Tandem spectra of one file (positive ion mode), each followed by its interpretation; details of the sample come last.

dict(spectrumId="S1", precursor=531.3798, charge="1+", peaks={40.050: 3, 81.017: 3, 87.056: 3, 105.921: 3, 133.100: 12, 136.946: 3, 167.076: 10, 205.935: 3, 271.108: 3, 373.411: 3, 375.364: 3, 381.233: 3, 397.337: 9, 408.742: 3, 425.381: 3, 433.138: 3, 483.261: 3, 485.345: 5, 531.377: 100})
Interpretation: Fragments with one fitting formula: 87.056 C3H7N2O+. Candidate ion formulas, none certain: C25H51N6O6+ 0.13. It comes off at 19.2 min. CE 20.

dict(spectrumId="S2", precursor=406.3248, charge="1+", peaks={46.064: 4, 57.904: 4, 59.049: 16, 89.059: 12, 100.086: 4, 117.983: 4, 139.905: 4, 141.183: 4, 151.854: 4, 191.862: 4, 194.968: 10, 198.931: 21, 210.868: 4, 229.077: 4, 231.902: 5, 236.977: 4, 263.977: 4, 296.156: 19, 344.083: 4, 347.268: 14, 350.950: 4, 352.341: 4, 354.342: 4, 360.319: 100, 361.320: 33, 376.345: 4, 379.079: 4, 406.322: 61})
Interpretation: Precursor loses CH2O2 to 360.319. Fragments with one fitting formula: 89.059 C4H9O2+, 59.049 C3H7O+. Candidate ion formulas, none certain: C20H44N3O5+ 0.25. It comes off at 19.2 min. CE 20.

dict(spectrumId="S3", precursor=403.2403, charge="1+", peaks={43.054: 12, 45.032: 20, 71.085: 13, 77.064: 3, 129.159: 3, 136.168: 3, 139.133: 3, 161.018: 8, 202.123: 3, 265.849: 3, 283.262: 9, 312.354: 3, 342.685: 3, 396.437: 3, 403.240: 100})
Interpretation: Fragments with one fitting formula: 71.085 C5H11+, 45.032 C2H5O+, 43.054 C3H7+. Candidate ion formulas, none certain: C19H35N2O7+ 0.15. It comes off at 19.2 min. CE 20.

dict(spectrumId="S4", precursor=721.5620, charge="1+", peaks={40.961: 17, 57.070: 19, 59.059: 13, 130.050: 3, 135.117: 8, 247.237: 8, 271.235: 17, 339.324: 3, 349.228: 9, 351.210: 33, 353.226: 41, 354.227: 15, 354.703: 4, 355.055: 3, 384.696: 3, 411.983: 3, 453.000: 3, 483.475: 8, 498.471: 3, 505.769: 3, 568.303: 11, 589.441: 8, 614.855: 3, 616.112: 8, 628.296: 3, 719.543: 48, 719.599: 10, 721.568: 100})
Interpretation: Fragments with one fitting formula: 59.059 C2H7N2+, 57.070 C4H9+. It comes off at 19.2 min. CE 20.

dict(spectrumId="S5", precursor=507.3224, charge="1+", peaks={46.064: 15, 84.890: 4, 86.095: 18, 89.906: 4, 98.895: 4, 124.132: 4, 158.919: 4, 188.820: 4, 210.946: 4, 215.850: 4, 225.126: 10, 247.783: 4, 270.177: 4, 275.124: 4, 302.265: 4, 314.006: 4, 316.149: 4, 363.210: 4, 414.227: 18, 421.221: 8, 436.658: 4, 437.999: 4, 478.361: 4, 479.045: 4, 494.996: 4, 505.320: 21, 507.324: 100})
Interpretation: Fragments with one fitting formula: 86.095 C5H12N+, 46.064 C2H8N+. It comes off at 19.2 min. CE 20.

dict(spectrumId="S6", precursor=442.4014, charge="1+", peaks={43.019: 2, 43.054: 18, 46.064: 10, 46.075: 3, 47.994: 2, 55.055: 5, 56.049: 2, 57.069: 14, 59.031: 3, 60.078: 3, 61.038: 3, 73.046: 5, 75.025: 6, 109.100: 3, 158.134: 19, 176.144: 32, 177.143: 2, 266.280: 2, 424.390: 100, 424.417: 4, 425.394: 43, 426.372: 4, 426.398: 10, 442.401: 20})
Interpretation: Precursor loses H2O to 424.390. Fragments with one fitting formula: 57.069 C4H9+, 46.064 C2H8N+, 43.054 C3H7+. It comes off at 19.2 min. CE 20.

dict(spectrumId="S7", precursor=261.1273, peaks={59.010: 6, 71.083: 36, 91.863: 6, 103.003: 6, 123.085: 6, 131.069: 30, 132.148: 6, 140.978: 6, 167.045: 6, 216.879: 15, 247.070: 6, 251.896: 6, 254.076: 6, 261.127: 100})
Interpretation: The ion at 131.069 would be the monomer if this is a proton-bound dimer. Fragments with one fitting formula: 71.083 C5H11+. It comes off at 19.2 min. CE 20.

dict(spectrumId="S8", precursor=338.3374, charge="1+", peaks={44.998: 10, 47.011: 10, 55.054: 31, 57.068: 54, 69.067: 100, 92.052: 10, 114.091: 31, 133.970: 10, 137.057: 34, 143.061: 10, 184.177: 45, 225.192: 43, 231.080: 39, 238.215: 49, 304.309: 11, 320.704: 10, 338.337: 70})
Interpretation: Ion formula probably C22H44NO+. This scan alone may not settle the call. Much of the strong signal is not assigned to this ion. It comes off at 19.2 min. CE 20.

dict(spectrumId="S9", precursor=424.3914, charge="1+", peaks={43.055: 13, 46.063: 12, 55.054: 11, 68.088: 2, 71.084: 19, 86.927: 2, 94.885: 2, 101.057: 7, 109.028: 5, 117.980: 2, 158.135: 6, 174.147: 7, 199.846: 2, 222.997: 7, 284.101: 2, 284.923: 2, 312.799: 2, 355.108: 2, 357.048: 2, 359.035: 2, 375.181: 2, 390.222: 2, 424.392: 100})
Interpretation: Fragments with one fitting formula: 71.084 C5H11+, 55.054 C4H7+, 46.063 C2H8N+, 43.055 C3H7+. Candidate ion formulas, none certain: C30H50N+ 0.42. It comes off at 19.2 min. CE 20.

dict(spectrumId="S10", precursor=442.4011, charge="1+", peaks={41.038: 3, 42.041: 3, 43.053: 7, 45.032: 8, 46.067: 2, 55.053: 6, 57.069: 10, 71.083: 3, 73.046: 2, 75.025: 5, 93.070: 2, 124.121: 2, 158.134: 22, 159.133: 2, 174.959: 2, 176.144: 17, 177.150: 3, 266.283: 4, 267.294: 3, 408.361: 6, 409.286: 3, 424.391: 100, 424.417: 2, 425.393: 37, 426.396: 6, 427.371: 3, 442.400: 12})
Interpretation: Precursor loses H2O to 424.391. Fragments with one fitting formula: 57.069 C4H9+, 55.053 C4H7+, 45.032 C2H5O+, 43.053 C3H7+. It comes off at 19.2 min. CE 20.

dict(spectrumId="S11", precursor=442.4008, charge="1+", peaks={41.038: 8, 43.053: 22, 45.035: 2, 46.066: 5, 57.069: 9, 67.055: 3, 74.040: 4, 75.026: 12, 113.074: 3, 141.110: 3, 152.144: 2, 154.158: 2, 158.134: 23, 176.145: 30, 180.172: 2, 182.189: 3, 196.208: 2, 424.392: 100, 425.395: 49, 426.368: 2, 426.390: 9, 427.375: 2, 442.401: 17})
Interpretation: Precursor loses H2O to 424.392. Fragments with one fitting formula: 57.069 C4H9+, 46.066 C2H8N+, 43.053 C3H7+, 41.038 C3H5+. It comes off at 19.2 min. CE 20.

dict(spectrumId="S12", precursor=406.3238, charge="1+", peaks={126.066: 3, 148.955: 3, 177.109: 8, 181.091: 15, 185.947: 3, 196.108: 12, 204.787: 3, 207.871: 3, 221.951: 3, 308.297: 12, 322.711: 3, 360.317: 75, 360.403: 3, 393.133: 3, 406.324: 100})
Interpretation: Precursor loses CH2O2 to 360.317. Candidate ion formulas, none certain: C20H44N3O5+ 0.08. It comes off at 19.2 min. CE 20.

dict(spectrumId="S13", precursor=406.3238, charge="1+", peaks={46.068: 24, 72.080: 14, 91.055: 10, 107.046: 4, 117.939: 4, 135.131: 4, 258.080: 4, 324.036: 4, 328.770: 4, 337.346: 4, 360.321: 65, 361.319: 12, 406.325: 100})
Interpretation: Precursor loses CH2O2 to 360.321. Fragments with one fitting formula: 72.080 C4H10N+. It comes off at 19.2 min. CE 20.

dict(spectrumId="S14", precursor=806.5567, charge="1+", peaks={57.070: (77, "C4H9+"), 146.979: 54, 175.145: 24, 184.072: 42, 369.346: 25, 421.175: 17, 443.234: 26, 465.227: 30, 491.247: 19, 578.533: 29, 582.421: 25, 597.481: 22, 601.507: 45, 602.509: 27, 604.528: 21, 623.500: 40, 624.496: 24, 625.514: 25, 626.508: 20, 629.384: 18, 737.550: 33, 749.477: 20, 749.503: (27, "C41H75NaO8P+ loss of C3H7N"), 780.549: 40, 782.557: 25, 783.736: 32, 804.539: 57, 806.553: 100})
Interpretation: A weak lead: PC 36:3, C44H82NO8P, [M+Na]+. Another ion of the same compound would help confirm this. It comes off at 19.2 min. CE 20.

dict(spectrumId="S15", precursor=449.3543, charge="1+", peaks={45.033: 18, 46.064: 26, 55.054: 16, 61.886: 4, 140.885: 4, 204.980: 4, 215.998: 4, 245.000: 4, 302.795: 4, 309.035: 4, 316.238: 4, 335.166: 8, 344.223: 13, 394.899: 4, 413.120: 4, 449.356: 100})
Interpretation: Fragments with one fitting formula: 55.054 C4H7+, 46.064 C2H8N+, 45.033 C2H5O+. It comes off at 19.2 min. CE 20.

dict(spectrumId="S16", precursor=338.3373, peaks={44.012: (42, "CH2NO+"), 61.040: 59, 69.068: (100, "C5H9+"), 71.084: (73, "C5H11+"), 156.139: (59, "C9H18NO+"), 181.173: 53, 195.229: 11, 213.845: 11, 217.108: 11, 226.868: 11, 238.222: 37, 271.916: 11, 303.303: (58, "C22H39+ loss of H2O + NH3"), 307.222: 42, 321.312: (34, "C22H41O+ loss of NH3"), 324.317: 11})
Interpretation: Ion formula probably C22H44NO+. This scan alone may not settle the call. It comes off at 19.2 min. CE 20.

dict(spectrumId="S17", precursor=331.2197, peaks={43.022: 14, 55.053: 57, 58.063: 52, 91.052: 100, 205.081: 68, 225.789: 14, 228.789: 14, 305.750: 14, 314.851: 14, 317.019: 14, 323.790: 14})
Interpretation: Candidate ion formulas, none certain: C16H31N2O5+ 0.50. The first would be C16H30N2O5 as [M+H]+. Assuming C16H31N2O5+: main product ions: 205.081 C7H13N2O5+, 91.052 C7H7+, 58.063 C3H8N+, 55.053 C4H7+. It comes off at 19.2 min. CE 20.

dict(spectrumId="S18", precursor=338.3368, charge="1+", peaks={43.053: (70, "C3H7+"), 44.013: (100, "CH2NO+"), 57.070: (91, "C4H9+"), 58.072: 45, 67.053: (75, "C5H7+"), 72.053: 89, 146.024: 11, 172.116: 49, 179.180: (52, "C13H23+"), 180.958: 12, 191.127: 11, 197.980: 11, 230.170: 11, 263.313: 11, 265.250: (41, "C18H33O+ loss of C4H11N"), 284.695: 11, 289.205: 11, 320.209: 38, 330.162: 11, 338.338: (64, "C22H44NO+ (precursor)")})
Interpretation: Ion formula probably C22H44NO+. This scan alone may not settle the call. It comes off at 19.2 min. CE 20.

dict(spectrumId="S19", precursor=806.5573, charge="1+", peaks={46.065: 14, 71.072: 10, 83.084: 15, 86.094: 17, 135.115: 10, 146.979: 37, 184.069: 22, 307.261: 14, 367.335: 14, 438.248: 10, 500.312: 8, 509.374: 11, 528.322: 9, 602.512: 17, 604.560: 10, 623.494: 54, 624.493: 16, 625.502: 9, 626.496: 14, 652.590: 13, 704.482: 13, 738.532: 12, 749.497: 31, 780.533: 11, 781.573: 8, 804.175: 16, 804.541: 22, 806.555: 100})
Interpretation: Precursor loses C6H12O6 to 626.496. Fragments with one fitting formula: 83.084 C6H11+, 46.065 C2H8N+. It comes off at 19.2 min. CE 20.

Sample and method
Source: Homo sapiens
MS platform: Bruker TIMS tof MS
Material: urine
Extract: FASP filtrate
This injection: factor: Metabolite peak Area; sample source: Urine
Dataset: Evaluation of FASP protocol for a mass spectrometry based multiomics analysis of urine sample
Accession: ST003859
